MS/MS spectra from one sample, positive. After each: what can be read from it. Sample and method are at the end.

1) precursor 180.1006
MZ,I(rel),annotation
180.102,100,C10H14NO2+ precursor
120.081,33,C8H10N+
121.089,25,C8H11N+•
162.091,11,C10H12NO+
134.096,4,C9H12N+
100.898,3,
155.864,3,
159.929,3,
165.909,3,
Annotation: Likely formula C10H13NO2 ([M+H]+, ion C10H14NO2+). Confidence 0.83. RT 4.4 min.

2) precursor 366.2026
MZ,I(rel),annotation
173.129,100,C8H17N2O2+
86.097,73,C5H12N+
120.081,48,C8H10N+
201.123,35,C9H17N2O3+
207.113,24,C11H15N2O2+
60.045,22,C2H6NO+
87.056,17,C3H7N2O+
166.087,16,C9H12NO2+
348.184,12,
128.107,11,C7H14NO+
223.169,10,C14H23O2+
235.107,7,C12H15N2O3+
81.070,4,C6H9+
162.091,4,C10H12NO+
71.049,4,
107.086,4,
144.081,4,
95.086,4,
93.070,3,
137.097,3,
205.160,3,
109.101,3,
Annotation: Tentatively Ser-Leu-Phe, CC(C)CC(NC(=O)C(N)CO)C(=O)NC(Cc1ccccc1)C(=O)O or a related isomer (C18H27N3O5, [M+H]+). Class: Polypeptides. Confidence 0.53. RT 4.4 min.
Ranked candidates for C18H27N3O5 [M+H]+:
- 26% Ser-Leu-Phe, CC(C)CC(NC(=O)C(N)CO)C(=O)NC(Cc1ccccc1)C(=O)O
- 7% Ser-Ile-Phe, CCC(C)C(NC(=O)C(N)CO)C(=O)NC(Cc1ccccc1)C(=O)O
- 67% something else

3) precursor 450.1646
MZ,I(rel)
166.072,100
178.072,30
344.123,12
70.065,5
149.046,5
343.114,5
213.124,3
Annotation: Low-mass fragments fit 166.072 C6H8N5O+, 70.065 C4H8N+. RT 4.4 min.

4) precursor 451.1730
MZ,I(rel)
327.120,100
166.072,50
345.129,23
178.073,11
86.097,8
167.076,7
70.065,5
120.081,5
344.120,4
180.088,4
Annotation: Ranked ion formulas (unconfirmed): C22H31N2O4S2+ (97% of fragment height). Top candidate: [M+H]+ of C22H30N2O4S2. Under C22H31N2O4S2+: fragments: 345.129 C15H25N2O3S2+, 327.120 C15H23N2O2S2+, 180.088 C7H18NS2+, 178.073 C7H16NS2+, 166.072 C6H16NS2+, 120.081 C8H10N+, 86.097 C5H12N+, 70.065 C4H8N+. RT 4.4 min.

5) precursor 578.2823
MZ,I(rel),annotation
213.124,100,C10H17N2O3+
70.065,76,C4H8N+
86.097,40,C5H12N+
116.071,16,C5H10NO2+
121.029,9,C7H5O2+
253.082,6,C11H13N2O5+
366.165,5,C17H24N3O6+
87.055,4,
338.172,3,
95.049,3,
Annotation: Best ion formula, uncertain: C27H40N5O9+. Confidence 0.66. RT 4.4 min.

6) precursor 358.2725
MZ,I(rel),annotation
86.096,100,C5H12N+
199.181,36,C11H23N2O+
227.176,20,C12H23N2O2+
269.190,10,
137.060,8,C8H9O2+
69.070,6,C5H9+
245.186,4,C12H25N2O3+
287.201,4,
241.195,3,
Annotation: Likely formula C18H35N3O4 ([M+H]+, ion C18H36N3O4+). Confidence 0.95. RT 4.4 min.
Ranked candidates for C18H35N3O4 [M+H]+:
- 15% Leu-leu-leu, CC(C)CC(N)C(=O)NC(CC(C)C)C(=O)NC(CC(C)C)C(=O)O
- 4% Ile-Ile-Ile, CCC(C)C(N)C(=O)NC(C(=O)NC(C(=O)O)C(C)CC)C(C)CC
- 81% something else

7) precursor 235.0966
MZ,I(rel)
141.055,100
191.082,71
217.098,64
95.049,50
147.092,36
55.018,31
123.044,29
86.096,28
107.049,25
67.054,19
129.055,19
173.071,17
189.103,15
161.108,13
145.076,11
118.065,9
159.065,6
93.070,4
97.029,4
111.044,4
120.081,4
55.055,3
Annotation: Low-mass fragments fit 161.108 C10H13N2+, 145.076 C9H9N2+, 141.055 C7H9O3+, 129.055 C6H9O3+, 123.044 C7H7O2+, 118.065 C8H8N+, 107.049 C7H7O+, 95.049 C6H7O+, 86.096 C5H12N+, 67.054 C5H7+, 55.018 C3H3O+. Commonly read as 86.096 (leucine or isoleucine immonium), though other structures fit. RT 4.4 min.

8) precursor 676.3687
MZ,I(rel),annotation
70.065,100,C4H8N+
428.251,46,C19H34N5O6+
226.119,25,C10H16N3O3+
115.087,24,C5H11N2O+
86.096,13,C5H12N+
120.081,10,C8H10N+
297.157,7,C13H21N4O4+
101.071,6,C4H9N2O+
221.128,6,C12H17N2O2+
84.044,6,C4H6NO+
132.102,5,C6H14NO2+
154.097,5,C7H12N3O+
72.081,5,C4H10N+
198.123,4,
74.060,4,
313.186,3,
183.078,3,
129.065,3,
Annotation: Likely formula C32H49N7O9 ([M+H]+, ion C32H50N7O9+). A better scan would help confirm this. Confidence 0.76. RT 4.3 min.

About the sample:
Source: Mus musculus
MS platform: Q Exactive
Dataset: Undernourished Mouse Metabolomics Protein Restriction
